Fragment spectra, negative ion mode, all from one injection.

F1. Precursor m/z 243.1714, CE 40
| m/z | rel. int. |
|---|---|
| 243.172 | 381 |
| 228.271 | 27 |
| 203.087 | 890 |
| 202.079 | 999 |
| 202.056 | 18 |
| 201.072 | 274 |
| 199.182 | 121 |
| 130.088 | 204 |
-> Losses from the precursor: CO2 to 199.182. Low-mass fragments fit 130.088 C6H12NO2-. RT = 1.0 min

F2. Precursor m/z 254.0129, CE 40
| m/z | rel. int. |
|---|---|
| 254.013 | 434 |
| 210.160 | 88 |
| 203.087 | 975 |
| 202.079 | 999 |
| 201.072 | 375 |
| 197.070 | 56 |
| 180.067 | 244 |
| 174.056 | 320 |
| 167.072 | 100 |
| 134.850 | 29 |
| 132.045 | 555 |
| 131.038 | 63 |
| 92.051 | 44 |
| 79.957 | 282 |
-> Assigned ions: 174.056 C10H8NO2-, 132.045 C8H6NO-. Tentative composition C10H8NO5S-. Much of the strong signal is not assigned to this ion. RT = 1.0 min

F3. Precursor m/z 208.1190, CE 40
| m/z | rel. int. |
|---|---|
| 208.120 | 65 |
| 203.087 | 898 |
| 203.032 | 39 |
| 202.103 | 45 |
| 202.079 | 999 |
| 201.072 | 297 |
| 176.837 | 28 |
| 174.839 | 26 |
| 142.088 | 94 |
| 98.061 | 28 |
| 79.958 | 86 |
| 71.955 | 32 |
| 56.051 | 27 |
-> Tentative composition C8H18NO5-. Much of the strong signal is not assigned to this ion. RT = 1.0 min

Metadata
MS platform: Thermo Orbitrap Exploris 120
Preparation in this study: Colon (25 mg) homogenised in cold 80% methanol, dried, reconstituted; HILIC ( Premier ZHILIC) on Orbitrap Exploris 120, negative ESI, m/z 70-1050, pooled QC runs.
Run type: pooled QC
Sample: material: Colon; chromatography: HILIC; Premier ZHILIC column (2.1 × 100 mm, 1.7 μm)
Project: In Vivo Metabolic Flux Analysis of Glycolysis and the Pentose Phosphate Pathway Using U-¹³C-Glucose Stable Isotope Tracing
